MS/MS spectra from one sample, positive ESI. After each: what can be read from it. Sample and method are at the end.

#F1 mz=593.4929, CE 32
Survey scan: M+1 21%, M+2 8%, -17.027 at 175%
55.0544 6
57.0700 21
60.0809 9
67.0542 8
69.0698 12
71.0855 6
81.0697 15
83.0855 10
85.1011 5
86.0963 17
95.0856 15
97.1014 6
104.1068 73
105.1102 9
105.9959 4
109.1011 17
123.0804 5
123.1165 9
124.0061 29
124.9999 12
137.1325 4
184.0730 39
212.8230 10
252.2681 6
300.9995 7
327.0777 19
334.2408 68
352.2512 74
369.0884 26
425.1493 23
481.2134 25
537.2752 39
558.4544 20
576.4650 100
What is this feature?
Neutral losses: NH3 to 576.4650, H2O + NH3 to 558.4544. Formula candidates: C32H69N2O5S+ 0.69. Assuming C32H69N2O5S+: peaks explained: 576.4650 C32H66NO5S+, 558.4544 C32H64NO4S+, 352.2512 C17H38NO4S+, 334.2408 C17H36NO3S+, 252.2681 C17H34N+, 137.1325 C10H17+, 124.0061 C2H6NO3S+, 109.1011 C8H13+, 105.9959 C2H4NO2S+, 104.1068 C5H14NO+, 97.1014 C7H13+, 95.0856 C7H11+, 86.0963 C5H12N+, 85.1011 C6H13+, 83.0855 C6H11+, 81.0697 C6H9+, 71.0855 C5H11+, 69.0698 C5H9+, 67.0542 C5H7+, 60.0809 C3H10N+, 57.0700 C4H9+, 55.0544 C4H7+. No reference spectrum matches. Eluted at 7.9 min.

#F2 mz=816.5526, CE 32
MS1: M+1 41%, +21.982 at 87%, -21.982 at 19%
60.0808 5 C3H10N+
86.0963 21 C5H12N+
124.9995 13 C2H6O4P+
184.0728 100 C5H15NO4P+
816.5574 17 C47H79NO8P+ (precursor)
Which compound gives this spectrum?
Tentative composition C47H79NO8P+. This spectrum alone may not be enough to confirm it. Estimated probability 0.76. Eluted at 7.9 min.

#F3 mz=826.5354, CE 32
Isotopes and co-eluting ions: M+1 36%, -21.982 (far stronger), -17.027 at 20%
60.0808 4 C3H10N+
86.0963 31 C5H12N+
124.9996 13
146.9815 14 C2H5NaO4P+
184.0728 100
185.0763 5
643.4702 16
767.4624 6 C43H69NaO8P+ (loss of C3H9N)
808.5855 6
826.5477 40
Annotation?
Tentative composition C46H78NNaO8P+. Likely class: Glycerophospholipids. Estimated probability 0.84. Eluted at 8.0 min.

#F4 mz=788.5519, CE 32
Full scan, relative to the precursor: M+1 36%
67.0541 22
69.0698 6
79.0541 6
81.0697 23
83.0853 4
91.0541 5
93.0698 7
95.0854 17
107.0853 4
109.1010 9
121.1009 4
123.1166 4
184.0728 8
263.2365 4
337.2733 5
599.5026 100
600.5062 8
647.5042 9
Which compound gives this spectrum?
Fragments with one fitting formula: 109.1010 C8H13+, 95.0854 C7H11+, 93.0698 C7H9+, 81.0697 C6H9+, 79.0541 C6H7+, 69.0698 C5H9+, 67.0541 C5H7+. No formula scored well. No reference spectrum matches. Eluted at 8.0 min.

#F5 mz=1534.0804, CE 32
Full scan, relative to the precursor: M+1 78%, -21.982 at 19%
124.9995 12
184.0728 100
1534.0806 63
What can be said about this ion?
[2M+Na]+ of PC 34:3, C42H78NO8P. Another ion of the same compound would help confirm this. Estimated probability 0.90. Eluted at 8.1 min.

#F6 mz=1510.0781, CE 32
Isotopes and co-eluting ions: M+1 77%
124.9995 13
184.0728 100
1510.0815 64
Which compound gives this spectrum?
Tentative composition C82H156N2NaO16P2+. Eluted at 8.1 min.

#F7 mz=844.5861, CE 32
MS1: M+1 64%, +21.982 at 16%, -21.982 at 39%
60.0808 4 C3H10N+
86.0963 20 C5H12N+
124.9995 13 C2H6O4P+
184.0729 100 C5H15NO4P+
844.5869 29 C49H83NO8P+ (precursor)
Best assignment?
Tentative composition C49H83NO8P+. Likely class: Glycerophospholipids. Estimated probability 0.83. Eluted at 8.2 min.

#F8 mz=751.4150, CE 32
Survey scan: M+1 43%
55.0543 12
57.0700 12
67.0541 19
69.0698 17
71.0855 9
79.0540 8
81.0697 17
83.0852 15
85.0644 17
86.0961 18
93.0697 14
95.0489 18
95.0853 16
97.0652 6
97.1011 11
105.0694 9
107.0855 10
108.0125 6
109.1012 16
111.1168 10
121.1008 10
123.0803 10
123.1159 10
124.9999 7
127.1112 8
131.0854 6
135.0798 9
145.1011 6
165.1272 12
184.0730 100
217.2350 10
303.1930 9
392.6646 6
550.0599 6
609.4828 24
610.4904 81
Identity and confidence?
Fragments with one fitting formula: 145.1011 C11H13+, 131.0854 C10H11+, 111.1168 C8H15+, 109.1012 C8H13+, 107.0855 C8H11+, 105.0694 C8H9+, 97.1011 C7H13+, 97.0652 C6H9O+, 95.0853 C7H11+, 93.0697 C7H9+, 86.0961 C5H12N+, 83.0852 C6H11+, 81.0697 C6H9+, 79.0540 C6H7+, 71.0855 C5H11+, 69.0698 C5H9+, 67.0541 C5H7+, 57.0700 C4H9+, 55.0543 C4H7+. No formula scored well. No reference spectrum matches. Eluted at 8.2 min.

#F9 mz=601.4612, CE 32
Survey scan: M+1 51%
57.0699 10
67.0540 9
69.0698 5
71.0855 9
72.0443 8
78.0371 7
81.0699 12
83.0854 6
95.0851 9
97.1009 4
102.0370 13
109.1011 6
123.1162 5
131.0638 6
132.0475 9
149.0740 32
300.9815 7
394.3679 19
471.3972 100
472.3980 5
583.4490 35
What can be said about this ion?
Neutral losses: H2O to 583.4490. Fragments with one fitting formula: 109.1011 C8H13+, 95.0851 C7H11+, 83.0854 C6H11+, 81.0699 C6H9+, 72.0443 C3H6NO+, 71.0855 C5H11+, 67.0540 C5H7+, 57.0699 C4H9+. Formula candidates: C33H65N2O5S+ 0.31. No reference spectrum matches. Eluted at 8.3 min.

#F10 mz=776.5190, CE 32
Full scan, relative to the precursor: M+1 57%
60.0808 5 C3H10N+
86.0963 20 C5H12N+
124.9995 11 C2H6O4P+
184.0728 100 C5H15NO4P+
635.5037 22 C42H67O4+
What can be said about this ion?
Ion formula C44H75NO8P+; adduct and structure open. Likely class: Glycerophospholipids. A better scan would help confirm this. Estimated probability 0.97. Eluted at 8.4 min.

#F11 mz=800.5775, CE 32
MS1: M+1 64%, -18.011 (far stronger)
86.0963 18 C5H12N+
124.9995 11 C2H6O4P+
184.0729 100 C5H15NO4P+
800.5820 24 C44H83NO9P+ (precursor)
What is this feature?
Tentative composition C44H83NO9P+. Likely class: Glycerophospholipids. Estimated probability 0.88. Eluted at 8.4 min.

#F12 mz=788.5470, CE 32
60.0808 4 C3H10N+
86.0963 19 C5H12N+
124.9995 13 C2H6O4P+
184.0728 100 C5H15NO4P+
185.0763 21
186.0773 6
603.5341 6 C39H71O4+
Annotation?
Likely the lipid PS 36:2 (C42H78NO10P, [M+H]+). Estimated probability 0.86. The spectrum may be mixed. Eluted at 8.7 min.

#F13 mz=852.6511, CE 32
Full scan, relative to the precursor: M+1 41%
86.0962 20 C5H12N+
124.9995 12 C2H6O4P+
184.0728 100 C5H15NO4P+
852.6495 32 C49H91NO8P+ (precursor)
What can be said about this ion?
Tentative composition C49H91NO8P+. Estimated probability 0.83. Eluted at 9.0 min.

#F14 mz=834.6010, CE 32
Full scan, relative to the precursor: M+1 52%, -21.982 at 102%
60.0808 4 C3H10N+
67.0540 4 C5H7+
69.0697 5 C5H9+
81.0698 4 C6H9+
86.0962 20 C5H12N+
109.1009 17 C8H13+
124.9995 12 C2H6O4P+
127.1114 4 C8H15O+
184.0728 100 C5H15NO4P+
185.0764 8
186.0773 4
535.3974 9
603.5338 29 C39H71O4+
Annotation?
Likely formula C48H84NO8P ([M+H]+, ion C48H85NO8P+). Likely class: Glycerophospholipids. Estimated probability 0.89. Eluted at 9.1 min.

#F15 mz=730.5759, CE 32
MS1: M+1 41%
55.0544 12 C4H7+
57.0337 6 C3H5O+
57.0699 11 C4H9+
67.0541 14 C5H7+
69.0698 20 C5H9+
71.0855 6 C5H11+
79.0542 6 C6H7+
81.0698 16 C6H9+
83.0854 17 C6H11+
93.0698 7 C7H9+
95.0854 16 C7H11+
97.0647 5 C6H9O+
97.1011 11 C7H13+
107.0855 5 C8H11+
109.1010 9 C8H13+
121.1010 9
135.1164 8 C10H15+
294.3159 7 C20H40N+
339.2890 100 C21H39O3+
364.2605 24
367.3202 49 C23H43O3+
392.2918 44
589.5549 18 C39H73O3+
730.5766 16 C41H81NO7P+ (precursor)
Which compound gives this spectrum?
Likely the lipid PE O-36:2 (C41H80NO7P, [M+H]+). A better scan would help confirm this. Estimated probability 0.88. Eluted at 9.1 min.

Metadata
Organism or sample type: Mus musculus
MS platform: Thermo Q Exactive HF hybrid Orbitrap
Medium: standard chow diet
Material: liver
Project: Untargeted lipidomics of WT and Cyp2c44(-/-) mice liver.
